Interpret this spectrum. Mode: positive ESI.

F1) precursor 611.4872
strong (>30%): 279.2329 [C18H31O2+] 593.4785 [C36H65O6+ (H2O lost)] 611.4892 [precursor]
medium (5-30%): 81.0685 93.0676 95.0840 109.1002 123.1165 [C9H15+] 131.0847 [C10H11+] 135.1188 147.1190 149.1329 [C11H17+] 243.2130 261.2221 [C18H29O+] 297.2436 [C18H33O3+] 557.4539 575.4678 [C36H63O5+ (2 H2O lost)] 576.4662 594.4776 595.4824 608.4705 609.3340
Annotation: Best ion formula, uncertain: C36H67O7+. This scan alone may not settle the call. Eluted at 10.1 min.

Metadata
Organism or sample type: Mus musculus
MS platform: maXis
Preparation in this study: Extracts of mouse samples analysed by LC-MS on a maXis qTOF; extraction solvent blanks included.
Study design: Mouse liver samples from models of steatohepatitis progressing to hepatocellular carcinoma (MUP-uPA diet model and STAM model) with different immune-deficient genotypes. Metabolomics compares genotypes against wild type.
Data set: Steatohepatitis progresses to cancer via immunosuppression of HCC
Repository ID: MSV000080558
